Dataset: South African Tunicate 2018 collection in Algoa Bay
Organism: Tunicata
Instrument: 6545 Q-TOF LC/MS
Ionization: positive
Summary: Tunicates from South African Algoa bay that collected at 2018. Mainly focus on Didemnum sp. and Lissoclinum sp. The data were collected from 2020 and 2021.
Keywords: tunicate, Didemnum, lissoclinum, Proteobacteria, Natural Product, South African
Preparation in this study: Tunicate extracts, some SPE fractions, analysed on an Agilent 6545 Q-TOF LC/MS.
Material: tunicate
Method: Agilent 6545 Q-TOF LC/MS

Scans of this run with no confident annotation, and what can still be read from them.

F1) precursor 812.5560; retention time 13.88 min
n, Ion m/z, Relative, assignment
1, 812.554, 100, precursor
2, 753.484, 55, C43H71NaO7P+ (loss of C3H9N)
3, 629.496, 26, 
4, 184.072, 25, 
5, 754.488, 23, 
6, 636.471, 22, 
7, 97.100, 18, 
8, 83.086, 18, 
9, 86.097, 13, C5H12N+
10, 755.458, 11, 
Interpretation: Likely the lipid PC O-38:7 (C46H80NO7P, [M+Na]+). Confidence 0.79.

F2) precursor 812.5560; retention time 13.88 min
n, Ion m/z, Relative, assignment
1, 184.072, 100, 
2, 146.981, 88, C2H5NaO4P+
3, 86.096, 55, C5H12N+
4, 97.100, 37, C7H13+
5, 629.493, 30, C43H65O3+
6, 69.070, 26, C5H9+
7, 57.069, 22, C4H9+
8, 754.488, 19, C43H72NaO7P+•
9, 98.104, 19, 
10, 630.494, 18, 
Interpretation: Tentative composition C46H80NNaO7P+. Class: Glycerophospholipids. A better scan would help confirm this. Confidence 0.77.

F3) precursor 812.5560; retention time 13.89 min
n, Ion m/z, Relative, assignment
1, 86.096, 100, C5H12N+
2, 146.983, 77, 
3, 69.070, 77, C5H9+
4, 184.073, 50, 
5, 85.100, 34, C6H13+
6, 57.068, 29, 
7, 81.070, 28, C6H9+
8, 98.097, 28, C6H12N+
9, 55.055, 26, C4H7+
10, 107.086, 26, C8H11+
Interpretation: Likely the lipid PC O-38:7 (C46H80NO7P, [M+Na]+). A better scan would help confirm this. Confidence 0.73.
